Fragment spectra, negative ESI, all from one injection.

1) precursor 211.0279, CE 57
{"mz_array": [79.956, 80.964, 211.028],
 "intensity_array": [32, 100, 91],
 "label": ["", "HO3S-", "precursor"]}
Identity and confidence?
Likely formula C6H12O6S ([M-H]-, ion C6H11O6S-). Retention time: 2.5 min.

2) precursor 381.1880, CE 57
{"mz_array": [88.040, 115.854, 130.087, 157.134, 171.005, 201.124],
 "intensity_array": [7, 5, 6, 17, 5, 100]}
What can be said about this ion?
Precursor loses C6H12O6 to 201.124. Ranked ion formulas (unconfirmed): C15H29N2O9- 0.36. Retention time: 2.5 min.

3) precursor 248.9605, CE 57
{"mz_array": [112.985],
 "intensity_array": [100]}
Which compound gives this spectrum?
Likely salt cluster ion: C4O4F6Na-. Retention time: 2.5 min.

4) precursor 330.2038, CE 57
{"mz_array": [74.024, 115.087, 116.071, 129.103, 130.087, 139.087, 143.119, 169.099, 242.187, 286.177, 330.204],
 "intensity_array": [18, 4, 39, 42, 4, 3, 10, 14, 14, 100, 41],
 "label": ["C2H4NO2-", "C5H11N2O-", "C5H10NO2-", "C6H13N2O-", "", "", "C7H15N2O-", "C8H13N2O2-", "C12H24N3O2- (loss of C3H4O3)", "", "precursor"]}
What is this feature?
Likely formula C15H29N3O5 ([M-H]-, ion C15H28N3O5-). Retention time: 2.5 min.
Structure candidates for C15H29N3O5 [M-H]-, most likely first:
- Leu-Thr-Val, CC(C)CC(N)C(=O)NC(C(=O)NC(C(=O)O)C(C)C)C(C)O (0.15)
- Ile-Thr-Val, CCC(C)C(N)C(=O)NC(C(=O)NC(C(=O)O)C(C)C)C(C)O (0.11)
- something else (0.74)

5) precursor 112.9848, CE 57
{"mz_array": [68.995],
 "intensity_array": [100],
 "label": ["CF3- (loss of CO2)"]}
Best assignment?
Likely Trifluoroacetic acid, O=C(O)C(F)(F)F (C2HF3O2, [M-H]-). Retention time: 2.5 min.
Structure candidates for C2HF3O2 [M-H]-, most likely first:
- Trifluoroacetic acid, O=C(O)C(F)(F)F (0.77)
- something else (0.23)

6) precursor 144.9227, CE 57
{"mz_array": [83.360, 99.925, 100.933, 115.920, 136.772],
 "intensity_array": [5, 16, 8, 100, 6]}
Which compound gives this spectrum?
Likely iron adduct ion: FeC2HO4-. Retention time: 2.5 min.

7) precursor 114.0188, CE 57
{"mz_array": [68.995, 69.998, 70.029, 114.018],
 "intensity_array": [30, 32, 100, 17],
 "label": ["", "", "C3H4NO- (loss of CO2)", "precursor"]}
Identity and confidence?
Likely formula C4H5NO3 ([M-H]-, ion C4H4NO3-). Retention time: 2.4 min.
Structure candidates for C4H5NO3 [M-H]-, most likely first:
- Maleamic acid, NC(=O)C=CC(=O)O (0.37)
- 4-hydroxyiminobut-2-enoic acid, O=C(O)C=CC=NO (0.05)
- 4-oxoazetidine-2-carboxylic acid, O=C1CC(C(=O)O)N1 (0.05)
- something else (0.53)

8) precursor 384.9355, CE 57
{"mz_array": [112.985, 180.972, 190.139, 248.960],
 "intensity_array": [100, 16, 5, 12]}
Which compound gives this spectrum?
Likely salt cluster ion: C6O6F9Na2-. Retention time: 2.5 min.

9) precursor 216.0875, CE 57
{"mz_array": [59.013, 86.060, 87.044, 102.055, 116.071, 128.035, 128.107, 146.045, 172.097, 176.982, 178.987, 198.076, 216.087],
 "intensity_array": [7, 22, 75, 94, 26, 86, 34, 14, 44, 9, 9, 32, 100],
 "label": ["C2H3O2- acetate or sugar cross-ring ion", "C4H8NO-", "C4H7O2-", "C4H8NO2-", "C5H10NO2-", "C5H6NO3- (loss of C4H8O2)", "C7H14NO- (loss of C2O4)", "C5H8NO4- (loss of C4H6O)", "C8H14NO3- (loss of CO2)", "", "", "C9H12NO4- (loss of H2O)", "precursor"]}
What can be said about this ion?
Likely 2-(butanoylamino)pentanedioic acid, CCCC(=O)NC(CCC(=O)O)C(=O)O (C9H15NO5, [M-H]-). Retention time: 2.5 min.
Structure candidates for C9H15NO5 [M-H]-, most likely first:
- 2-(butanoylamino)pentanedioic acid, CCCC(=O)NC(CCC(=O)O)C(=O)O (0.72)
- 2-(2-methylpropanoylamino)pentanedioic acid, CC(C)C(=O)NC(CCC(=O)O)C(=O)O (in silico) (0.05)
- something else (0.23)

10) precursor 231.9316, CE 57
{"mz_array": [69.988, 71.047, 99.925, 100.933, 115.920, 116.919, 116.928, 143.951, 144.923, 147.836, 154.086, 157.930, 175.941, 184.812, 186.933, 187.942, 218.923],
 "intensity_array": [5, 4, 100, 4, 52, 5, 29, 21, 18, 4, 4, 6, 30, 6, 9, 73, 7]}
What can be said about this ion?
Likely inorganic or metal-containing ion. Retention time: 2.5 min.

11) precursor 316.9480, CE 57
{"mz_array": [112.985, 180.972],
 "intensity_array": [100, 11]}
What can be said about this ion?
Likely salt cluster ion: C5H5O10Na4-. Retention time: 2.5 min.

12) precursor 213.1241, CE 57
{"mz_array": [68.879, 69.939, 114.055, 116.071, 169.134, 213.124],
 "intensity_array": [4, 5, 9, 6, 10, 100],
 "label": ["", "", "C5H8NO2- (loss of C5H9NO)", "C5H10NO2- (loss of C5H7NO)", "C9H17N2O- (loss of CO2)", "precursor"]}
Annotation?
Likely formula C10H18N2O3 ([M-H]-, ion C10H17N2O3-). Retention time: 2.5 min.
Structure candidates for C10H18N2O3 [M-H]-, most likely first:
- H-Pro-Val-OH, CC(C)C(NC(=O)C1CCCN1)C(=O)O (0.28)
- Dethiobiotin, CC1NC(=O)NC1CCCCCC(=O)O (0.09)
- Valylproline, CC(C)C(N)C(=O)N1CCCC1C(=O)O (0.09)
- something else (0.54)

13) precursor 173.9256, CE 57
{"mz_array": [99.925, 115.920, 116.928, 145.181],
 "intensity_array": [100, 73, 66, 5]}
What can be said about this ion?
Likely metal adduct ion. Retention time: 2.5 min.

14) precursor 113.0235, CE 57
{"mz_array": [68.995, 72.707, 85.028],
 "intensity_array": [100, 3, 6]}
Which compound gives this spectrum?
Likely formula C5H6O3 ([M-H]-, ion C5H5O3-). Much of the strong signal is not assigned to this ion. The spectrum may be mixed. Retention time: 2.5 min.

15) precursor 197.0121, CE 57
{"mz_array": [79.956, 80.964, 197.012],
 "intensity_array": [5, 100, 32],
 "label": ["", "HO3S-", "precursor"]}
Identity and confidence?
Likely formula C5H10O6S ([M-H]-, ion C5H9O6S-). Retention time: 2.5 min.

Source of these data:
MS platform: Thermo Q Exactive HF hybrid Orbitrap
This injection: treatment: Carisoprodol; material: bacterial growth medium; dose: 20 µM; medium: Brain Heart Infusion; run type: medium control; chromatography: HILIC; ACQUITY UPLC BEH Amide (150 x 2.1mm,1.7um)
Title: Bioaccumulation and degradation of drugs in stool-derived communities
